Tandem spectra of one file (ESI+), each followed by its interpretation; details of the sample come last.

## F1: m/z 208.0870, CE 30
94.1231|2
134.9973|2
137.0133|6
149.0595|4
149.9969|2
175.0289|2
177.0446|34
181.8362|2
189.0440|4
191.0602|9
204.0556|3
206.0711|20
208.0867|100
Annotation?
Precursor loses NH3 to 191.0602, CH5N to 177.0446.

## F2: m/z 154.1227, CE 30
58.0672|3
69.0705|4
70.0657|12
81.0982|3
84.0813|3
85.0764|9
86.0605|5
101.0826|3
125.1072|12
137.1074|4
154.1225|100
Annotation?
Ion formula C9H16NO+; adduct and structure open.

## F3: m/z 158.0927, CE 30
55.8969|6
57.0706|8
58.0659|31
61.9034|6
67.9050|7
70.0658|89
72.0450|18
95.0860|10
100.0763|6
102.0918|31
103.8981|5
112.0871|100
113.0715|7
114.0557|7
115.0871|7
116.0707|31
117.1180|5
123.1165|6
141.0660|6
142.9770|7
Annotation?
Precursor loses CH2O2 to 112.0871. Small ions: 141.0660 C6H9N2O2+, 116.0707 C5H10NO2+, 115.0871 C5H11N2O+, 114.0557 C5H8NO2+, 113.0715 C5H9N2O+, 112.0871 C5H10N3+, 102.0918 C5H12NO+, 100.0763 C5H10NO+, 95.0860 C7H11+, 72.0450 C3H6NO+.

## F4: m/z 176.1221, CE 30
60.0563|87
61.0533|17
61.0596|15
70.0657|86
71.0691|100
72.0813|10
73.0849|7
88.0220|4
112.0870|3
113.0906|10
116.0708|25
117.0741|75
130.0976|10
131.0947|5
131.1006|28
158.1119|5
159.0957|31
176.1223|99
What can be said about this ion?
Ion formula C6H15N4O2+; adduct and structure open. What was isolated is the M+1 isotope of that ion.

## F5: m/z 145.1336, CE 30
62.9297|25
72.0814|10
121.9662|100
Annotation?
Best ion formula, uncertain: C7H17N2O+. This spectrum alone may not be enough to confirm it. Some main peaks are unassigned, so the spectrum may be mixed.

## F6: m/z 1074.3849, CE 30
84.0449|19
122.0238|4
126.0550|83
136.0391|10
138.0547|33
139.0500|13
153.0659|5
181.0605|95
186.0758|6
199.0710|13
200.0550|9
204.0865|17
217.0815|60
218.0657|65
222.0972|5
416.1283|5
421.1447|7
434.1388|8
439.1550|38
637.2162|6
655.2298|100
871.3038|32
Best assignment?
Small ions: 153.0659 C7H9N2O2+, 126.0550 C6H8NO2+, 84.0449 C4H6NO+. Commonly read as 84.0449 (glutamate or glutamine fragment), though other structures fit.

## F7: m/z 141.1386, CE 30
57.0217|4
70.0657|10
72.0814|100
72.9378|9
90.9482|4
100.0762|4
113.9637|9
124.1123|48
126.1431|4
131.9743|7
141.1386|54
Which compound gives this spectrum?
Likely formula C8H16N2 ([M+H]+, ion C8H17N2+).
Assigned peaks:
- 70.0657 C4H8N+ (loss of C4H9N)
- 72.0814 C4H10N+ (loss of C4H7N)
- 124.1123 C8H14N+ (loss of NH3)
- 141.1386 precursor
Candidates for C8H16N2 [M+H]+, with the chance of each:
- C#CCCNCCCCN (in silico) 0.13
- something else 0.87

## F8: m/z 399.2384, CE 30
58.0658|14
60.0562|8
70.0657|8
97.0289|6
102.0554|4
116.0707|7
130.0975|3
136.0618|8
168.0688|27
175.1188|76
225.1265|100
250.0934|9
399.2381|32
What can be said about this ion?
Small ions: 136.0618 C5H6N5+, 116.0707 C5H10NO2+, 97.0289 C5H5O2+, 70.0657 C4H8N+.

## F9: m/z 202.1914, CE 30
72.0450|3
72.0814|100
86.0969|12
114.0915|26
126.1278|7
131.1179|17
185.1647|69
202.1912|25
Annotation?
Likely N-[4-(4-aminobutylamino)butyl]acetamide, CC(=O)NCCCCNCCCCN (C10H23N3O, [M+H]+). Class: Carboximidic acids and derivatives.
Assigned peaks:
- 72.0814 C4H10N+ (piece *CCCCN)
- 86.0969 C5H12N+
- 114.0915 C6H12NO+ (piece *CCCCNC(C)=O)
- 126.1278 C8H16N+ (loss of C2H8N2O)
- 131.1179 C6H15N2O+ (piece *NCCCCNC(C)=O)
- 185.1647 C10H21N2O+ (loss of NH3)
- 202.1912 precursor
Candidates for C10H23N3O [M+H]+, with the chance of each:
- N-[4-(4-aminobutylamino)butyl]acetamide, CC(=O)NCCCCNCCCCN 0.74
- something else 0.26

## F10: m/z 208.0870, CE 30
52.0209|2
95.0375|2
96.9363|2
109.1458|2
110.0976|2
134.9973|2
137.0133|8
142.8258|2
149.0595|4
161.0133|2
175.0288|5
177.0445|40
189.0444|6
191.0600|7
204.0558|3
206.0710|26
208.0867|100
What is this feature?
Precursor loses NH3 to 191.0600, CH5N to 177.0445.

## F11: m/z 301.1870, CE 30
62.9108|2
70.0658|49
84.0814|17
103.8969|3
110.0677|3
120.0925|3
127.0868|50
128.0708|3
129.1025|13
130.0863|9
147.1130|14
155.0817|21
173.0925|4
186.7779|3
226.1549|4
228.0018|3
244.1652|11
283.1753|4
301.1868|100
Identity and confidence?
Tentatively glycylprolyllysine, NCCCCC(NC(=O)C1CCCN1C(=O)CN)C(=O)O or a related isomer (C13H24N4O4, [M+H]+). Class: Polypeptides.
Assigned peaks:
- 70.0658 C4H8N+
- 84.0814 C5H10N+
- 127.0868 C6H11N2O+
- 128.0708 C6H10NO2+
- 129.1025 C6H13N2O+
- 130.0863 C6H12NO2+
- 147.1130 C6H15N2O2+
- 155.0817 C7H11N2O2+
- 173.0925 C7H13N2O3+
- 226.1549 C11H20N3O2+ (loss of C2H5NO2)
- 301.1868 precursor
Candidates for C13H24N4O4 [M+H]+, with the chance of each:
- glycylprolyllysine, NCCCCC(NC(=O)C1CCCN1C(=O)CN)C(=O)O 0.54
- something else 0.46

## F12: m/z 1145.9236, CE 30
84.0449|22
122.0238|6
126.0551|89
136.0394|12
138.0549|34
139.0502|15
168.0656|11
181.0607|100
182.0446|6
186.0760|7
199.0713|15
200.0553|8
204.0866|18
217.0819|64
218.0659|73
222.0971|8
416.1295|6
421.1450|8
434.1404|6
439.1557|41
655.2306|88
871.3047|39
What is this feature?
Small ions: 168.0656 C8H10NO3+, 139.0502 C6H7N2O2+, 138.0549 C7H8NO2+, 136.0394 C7H6NO2+, 126.0551 C6H8NO2+, 84.0449 C4H6NO+. Commonly read as 84.0449 (glutamate or glutamine fragment), though other structures fit.

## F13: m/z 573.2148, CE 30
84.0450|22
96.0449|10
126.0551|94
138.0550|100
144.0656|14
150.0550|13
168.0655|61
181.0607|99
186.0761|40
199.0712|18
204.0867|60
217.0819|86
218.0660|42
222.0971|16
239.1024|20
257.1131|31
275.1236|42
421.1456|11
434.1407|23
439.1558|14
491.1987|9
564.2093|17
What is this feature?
Small ions: 168.0655 C8H10NO3+, 150.0550 C8H8NO2+, 144.0656 C6H10NO3+, 138.0550 C7H8NO2+, 126.0551 C6H8NO2+, 96.0449 C5H6NO+, 84.0450 C4H6NO+. Commonly read as 84.0450 (glutamate or glutamine fragment), though other structures fit.

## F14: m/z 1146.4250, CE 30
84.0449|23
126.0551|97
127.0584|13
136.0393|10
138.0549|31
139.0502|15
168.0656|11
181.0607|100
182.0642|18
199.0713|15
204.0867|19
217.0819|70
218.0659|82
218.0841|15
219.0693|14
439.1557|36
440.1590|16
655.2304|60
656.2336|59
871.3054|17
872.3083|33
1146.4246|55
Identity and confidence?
Small ions: 168.0656 C8H10NO3+, 139.0502 C6H7N2O2+, 138.0549 C7H8NO2+, 136.0393 C7H6NO2+, 126.0551 C6H8NO2+, 84.0449 C4H6NO+. Commonly read as 84.0449 (glutamate or glutamine fragment), though other structures fit.

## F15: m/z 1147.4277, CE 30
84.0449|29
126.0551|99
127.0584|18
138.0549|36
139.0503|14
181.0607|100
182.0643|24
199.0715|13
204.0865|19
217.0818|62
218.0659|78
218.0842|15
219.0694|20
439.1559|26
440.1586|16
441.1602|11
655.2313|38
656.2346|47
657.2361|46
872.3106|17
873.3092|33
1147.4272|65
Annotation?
Small ions: 139.0503 C6H7N2O2+, 138.0549 C7H8NO2+, 126.0551 C6H8NO2+, 84.0449 C4H6NO+. Commonly read as 84.0449 (glutamate or glutamine fragment), though other structures fit.

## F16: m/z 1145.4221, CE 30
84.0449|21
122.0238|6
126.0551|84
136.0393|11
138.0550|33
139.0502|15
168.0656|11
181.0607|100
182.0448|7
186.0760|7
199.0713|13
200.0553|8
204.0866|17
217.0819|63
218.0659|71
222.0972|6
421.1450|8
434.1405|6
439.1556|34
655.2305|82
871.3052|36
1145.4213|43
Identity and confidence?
Small ions: 168.0656 C8H10NO3+, 139.0502 C6H7N2O2+, 138.0550 C7H8NO2+, 136.0393 C7H6NO2+, 126.0551 C6H8NO2+, 84.0449 C4H6NO+. Commonly read as 84.0449 (glutamate or glutamine fragment), though other structures fit.

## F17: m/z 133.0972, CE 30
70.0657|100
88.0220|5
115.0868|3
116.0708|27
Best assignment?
Likely Ornithine, NCCCC(N)C(=O)O (C5H12N2O2, [M+H]+). Class: Carboxylic acids and derivatives.
Assigned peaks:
- 70.0657 C4H8N+ (loss of CH5NO2)
- 116.0708 C5H10NO2+ (loss of NH3)
Candidates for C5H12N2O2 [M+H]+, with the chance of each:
- Ornithine, NCCCC(N)C(=O)O 0.83
- something else 0.17

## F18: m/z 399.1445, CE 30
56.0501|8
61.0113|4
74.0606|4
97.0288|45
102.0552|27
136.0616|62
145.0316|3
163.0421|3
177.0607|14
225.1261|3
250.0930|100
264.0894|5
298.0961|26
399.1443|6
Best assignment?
Ion formula C15H23N6O5S+; adduct and structure open. Class: 5'-deoxyribonucleosides.
Assigned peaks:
- 56.0501 C3H6N+
- 74.0606 C3H8NO+
- 97.0288 C5H5O2+
- 102.0552 C4H8NO2+
- 177.0607 C10H11NS+•
- 399.1443 precursor

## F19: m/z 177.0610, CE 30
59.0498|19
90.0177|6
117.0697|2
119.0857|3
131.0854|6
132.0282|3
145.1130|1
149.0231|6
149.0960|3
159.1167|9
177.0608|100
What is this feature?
Small ions: 131.0854 C10H11+, 117.0697 C9H9+.

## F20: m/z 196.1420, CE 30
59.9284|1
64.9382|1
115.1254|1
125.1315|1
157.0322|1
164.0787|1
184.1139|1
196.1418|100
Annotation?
Ion formula C8H19N3NaO+; adduct and structure open. Another ion of the same compound would help confirm this.

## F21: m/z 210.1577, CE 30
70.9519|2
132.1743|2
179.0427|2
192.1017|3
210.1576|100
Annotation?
Ion formula C9H21N3NaO+; adduct and structure open. Another ion of the same compound would help confirm this.

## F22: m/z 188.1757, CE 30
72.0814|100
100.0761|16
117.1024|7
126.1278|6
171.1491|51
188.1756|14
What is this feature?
Tentatively N1-Acetylspermidine, CC(=O)NCCCNCCCCN (C9H21N3O, [M+H]+). Class: Carboximidic acids and derivatives.
Assigned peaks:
- 72.0814 C4H10N+
- 100.0761 C5H10NO+ (loss of C4H12N2)
- 117.1024 C5H13N2O+ (loss of C4H9N)
- 126.1278 C8H16N+ (loss of CH6N2O)
- 171.1491 C9H19N2O+ (loss of NH3)
- 188.1756 precursor
Candidates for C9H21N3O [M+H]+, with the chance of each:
- N1-Acetylspermidine, CC(=O)NCCCNCCCCN 0.51
- N8-Acetylspermidine, CC(=O)NCCCCNCCCN 0.06
- something else 0.43
